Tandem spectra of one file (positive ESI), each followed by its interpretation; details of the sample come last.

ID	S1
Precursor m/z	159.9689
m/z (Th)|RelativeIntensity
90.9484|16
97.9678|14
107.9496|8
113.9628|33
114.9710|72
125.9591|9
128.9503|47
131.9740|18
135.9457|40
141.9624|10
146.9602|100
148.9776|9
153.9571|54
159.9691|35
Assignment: Likely inorganic or metal-containing ion. Estimated probability 0.80. tR 653 s.

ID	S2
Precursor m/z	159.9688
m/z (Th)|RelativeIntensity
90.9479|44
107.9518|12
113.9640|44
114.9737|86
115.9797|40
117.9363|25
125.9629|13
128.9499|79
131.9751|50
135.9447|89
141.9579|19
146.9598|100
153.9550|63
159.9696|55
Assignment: Likely inorganic or metal-containing ion. Estimated probability 0.80. tR 654 s.

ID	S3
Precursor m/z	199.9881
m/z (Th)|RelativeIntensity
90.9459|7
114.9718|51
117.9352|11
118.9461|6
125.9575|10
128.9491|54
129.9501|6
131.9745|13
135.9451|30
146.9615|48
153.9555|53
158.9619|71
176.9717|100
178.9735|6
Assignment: Likely inorganic or metal-containing ion. Estimated probability 0.80. tR 654 s.

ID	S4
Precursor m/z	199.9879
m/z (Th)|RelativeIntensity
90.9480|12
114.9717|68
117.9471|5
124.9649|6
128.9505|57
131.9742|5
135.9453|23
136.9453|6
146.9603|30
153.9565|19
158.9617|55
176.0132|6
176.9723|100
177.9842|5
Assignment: Likely inorganic or metal-containing ion. Estimated probability 0.80. tR 655 s.

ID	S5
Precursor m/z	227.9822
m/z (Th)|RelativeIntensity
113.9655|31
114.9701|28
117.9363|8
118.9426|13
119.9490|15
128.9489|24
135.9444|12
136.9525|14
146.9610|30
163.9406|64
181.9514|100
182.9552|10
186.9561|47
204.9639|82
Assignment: Likely inorganic or metal-containing ion. Estimated probability 0.80. tR 656 s.

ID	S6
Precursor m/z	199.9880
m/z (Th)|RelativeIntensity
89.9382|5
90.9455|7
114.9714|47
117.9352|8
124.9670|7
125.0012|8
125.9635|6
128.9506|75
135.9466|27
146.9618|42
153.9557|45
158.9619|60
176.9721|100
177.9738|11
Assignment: Likely inorganic or metal-containing ion. Estimated probability 0.80. tR 657 s.

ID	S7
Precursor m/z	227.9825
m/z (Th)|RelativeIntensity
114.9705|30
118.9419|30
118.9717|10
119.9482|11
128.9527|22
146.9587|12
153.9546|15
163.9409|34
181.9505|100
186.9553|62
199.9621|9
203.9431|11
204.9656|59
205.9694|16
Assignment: Likely inorganic or metal-containing ion. Estimated probability 0.80. tR 657 s.

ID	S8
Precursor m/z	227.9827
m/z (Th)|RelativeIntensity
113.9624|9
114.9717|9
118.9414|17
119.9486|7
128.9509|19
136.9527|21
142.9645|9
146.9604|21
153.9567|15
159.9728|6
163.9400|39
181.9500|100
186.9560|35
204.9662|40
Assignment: Likely inorganic or metal-containing ion. Estimated probability 0.80. tR 659 s.

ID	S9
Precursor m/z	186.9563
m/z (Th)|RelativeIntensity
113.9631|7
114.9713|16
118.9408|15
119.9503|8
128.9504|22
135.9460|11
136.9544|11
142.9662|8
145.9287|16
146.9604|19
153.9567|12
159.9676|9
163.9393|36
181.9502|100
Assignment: Likely inorganic or metal-containing ion. Estimated probability 0.80. tR 666 s.

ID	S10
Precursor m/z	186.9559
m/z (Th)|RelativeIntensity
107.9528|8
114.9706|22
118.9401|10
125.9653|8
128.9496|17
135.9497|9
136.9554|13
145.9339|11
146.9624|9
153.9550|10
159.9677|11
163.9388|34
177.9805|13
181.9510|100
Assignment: Likely inorganic or metal-containing ion. Estimated probability 0.80. tR 666 s.

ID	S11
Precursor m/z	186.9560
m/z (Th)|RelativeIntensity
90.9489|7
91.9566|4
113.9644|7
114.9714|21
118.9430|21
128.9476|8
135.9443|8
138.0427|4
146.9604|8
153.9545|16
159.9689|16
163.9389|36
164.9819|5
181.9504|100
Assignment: Likely inorganic or metal-containing ion. Estimated probability 0.80. tR 668 s.

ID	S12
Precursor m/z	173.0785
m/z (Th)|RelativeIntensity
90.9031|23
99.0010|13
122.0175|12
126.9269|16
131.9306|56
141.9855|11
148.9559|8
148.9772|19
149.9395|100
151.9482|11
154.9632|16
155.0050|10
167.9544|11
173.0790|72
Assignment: Likely inorganic or metal-containing ion. Estimated probability 0.80. tR 674 s.

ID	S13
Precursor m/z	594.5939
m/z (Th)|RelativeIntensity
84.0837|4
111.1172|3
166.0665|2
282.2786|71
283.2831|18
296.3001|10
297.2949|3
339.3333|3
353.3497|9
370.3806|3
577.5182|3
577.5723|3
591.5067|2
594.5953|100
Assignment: Ion formula probably C37H76N3O2+. Estimated probability 0.58. tR 696 s.
Peak assignments: 594.5953 C37H76N3O2+ (precursor); 282.2786 C18H36NO+

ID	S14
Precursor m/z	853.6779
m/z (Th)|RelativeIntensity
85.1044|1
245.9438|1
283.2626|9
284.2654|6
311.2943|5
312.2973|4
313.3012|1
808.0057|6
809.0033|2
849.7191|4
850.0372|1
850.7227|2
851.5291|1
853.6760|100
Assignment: Ion formula probably C48H94NaO10+. This ion alone may not settle the call. tR 703 s.

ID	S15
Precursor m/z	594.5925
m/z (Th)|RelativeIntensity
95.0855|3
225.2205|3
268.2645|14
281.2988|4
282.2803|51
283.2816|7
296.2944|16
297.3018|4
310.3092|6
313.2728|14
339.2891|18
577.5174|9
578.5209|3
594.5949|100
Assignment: Fragments with one fitting formula: 95.0855 C7H11+. Tentative formulas, best first: C37H76N3O2+, score 0.13. tR 727 s.

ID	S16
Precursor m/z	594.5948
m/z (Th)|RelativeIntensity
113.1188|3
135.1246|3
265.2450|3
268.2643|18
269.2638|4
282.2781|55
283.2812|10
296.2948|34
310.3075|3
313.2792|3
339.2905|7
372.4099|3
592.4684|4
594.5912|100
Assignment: Tentative formulas, best first: C37H76N3O2+, score 0.40. tR 732 s.

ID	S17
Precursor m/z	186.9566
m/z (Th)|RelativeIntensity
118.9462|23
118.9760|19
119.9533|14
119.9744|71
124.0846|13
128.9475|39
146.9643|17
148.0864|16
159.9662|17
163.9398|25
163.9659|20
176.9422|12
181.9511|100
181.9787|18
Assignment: Likely inorganic or metal-containing ion. A better scan would help confirm this. Estimated probability 0.78. tR 762 s.

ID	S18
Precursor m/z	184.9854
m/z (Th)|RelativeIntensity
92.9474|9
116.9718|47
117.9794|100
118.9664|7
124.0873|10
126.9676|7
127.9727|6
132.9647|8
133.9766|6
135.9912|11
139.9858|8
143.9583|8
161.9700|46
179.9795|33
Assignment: Likely inorganic or metal-containing ion. Estimated probability 0.80. tR 764 s.

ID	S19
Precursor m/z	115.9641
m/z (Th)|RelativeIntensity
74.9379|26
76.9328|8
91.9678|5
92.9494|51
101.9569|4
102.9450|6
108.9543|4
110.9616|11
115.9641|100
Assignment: Likely inorganic or metal-containing ion. Estimated probability 0.80. tR 764 s.

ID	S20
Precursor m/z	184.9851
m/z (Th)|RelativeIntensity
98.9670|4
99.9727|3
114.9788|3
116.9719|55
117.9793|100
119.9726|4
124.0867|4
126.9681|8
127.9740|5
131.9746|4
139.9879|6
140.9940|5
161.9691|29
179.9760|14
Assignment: Likely inorganic or metal-containing ion. Estimated probability 0.80. tR 765 s.

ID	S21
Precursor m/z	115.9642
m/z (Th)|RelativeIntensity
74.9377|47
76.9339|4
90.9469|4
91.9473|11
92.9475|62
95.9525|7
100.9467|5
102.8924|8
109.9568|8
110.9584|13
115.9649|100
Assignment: Likely inorganic or metal-containing ion. Estimated probability 0.80. tR 766 s.

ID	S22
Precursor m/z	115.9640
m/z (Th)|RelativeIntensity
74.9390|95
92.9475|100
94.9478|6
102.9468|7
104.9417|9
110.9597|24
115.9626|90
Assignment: Likely inorganic or metal-containing ion. Estimated probability 0.80. tR 766 s.

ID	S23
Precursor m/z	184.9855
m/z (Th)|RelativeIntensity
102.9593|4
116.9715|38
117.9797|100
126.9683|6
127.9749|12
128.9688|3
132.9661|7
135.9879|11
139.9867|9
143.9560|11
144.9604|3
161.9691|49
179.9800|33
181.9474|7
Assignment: Likely inorganic or metal-containing ion. Estimated probability 0.80. tR 767 s.

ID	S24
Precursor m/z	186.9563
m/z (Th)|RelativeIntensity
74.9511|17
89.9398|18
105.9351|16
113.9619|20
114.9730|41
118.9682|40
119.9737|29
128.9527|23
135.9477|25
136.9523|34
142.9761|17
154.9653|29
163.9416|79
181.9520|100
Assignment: Likely inorganic or metal-containing ion. A better scan would help confirm this. Estimated probability 0.78. tR 771 s.

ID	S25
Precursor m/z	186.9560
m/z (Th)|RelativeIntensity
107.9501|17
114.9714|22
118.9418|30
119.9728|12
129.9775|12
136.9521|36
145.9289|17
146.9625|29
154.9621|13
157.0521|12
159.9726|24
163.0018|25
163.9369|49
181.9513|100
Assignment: Likely inorganic or metal-containing ion. Estimated probability 0.80. tR 772 s.

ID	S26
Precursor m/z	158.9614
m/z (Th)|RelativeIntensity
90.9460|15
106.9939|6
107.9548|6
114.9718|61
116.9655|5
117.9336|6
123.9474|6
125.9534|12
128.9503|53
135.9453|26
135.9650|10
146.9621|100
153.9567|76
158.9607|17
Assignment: Likely inorganic or metal-containing ion. Estimated probability 0.80. tR 772 s.

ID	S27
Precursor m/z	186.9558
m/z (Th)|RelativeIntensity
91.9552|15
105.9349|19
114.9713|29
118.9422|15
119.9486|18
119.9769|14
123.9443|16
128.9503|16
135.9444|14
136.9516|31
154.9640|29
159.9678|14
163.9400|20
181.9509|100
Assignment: Likely inorganic or metal-containing ion. Estimated probability 0.80. tR 773 s.

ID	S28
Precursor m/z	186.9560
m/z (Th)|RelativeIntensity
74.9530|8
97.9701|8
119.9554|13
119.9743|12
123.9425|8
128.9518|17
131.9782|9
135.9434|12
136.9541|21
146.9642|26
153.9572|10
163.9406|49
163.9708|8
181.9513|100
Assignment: Likely inorganic or metal-containing ion. Estimated probability 0.80. tR 773 s.

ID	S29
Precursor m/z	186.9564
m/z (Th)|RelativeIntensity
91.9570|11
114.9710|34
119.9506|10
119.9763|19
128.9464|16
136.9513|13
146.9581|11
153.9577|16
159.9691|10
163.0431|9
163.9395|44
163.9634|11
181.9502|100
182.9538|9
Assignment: Likely inorganic or metal-containing ion. Estimated probability 0.80. tR 774 s.

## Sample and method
Species: Homo sapiens
MS platform: maXis
Preparation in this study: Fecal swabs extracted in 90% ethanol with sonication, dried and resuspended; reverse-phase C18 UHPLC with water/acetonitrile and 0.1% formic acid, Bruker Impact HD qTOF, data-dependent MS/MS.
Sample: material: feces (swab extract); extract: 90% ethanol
Dataset: AMG 500 09202016
Repository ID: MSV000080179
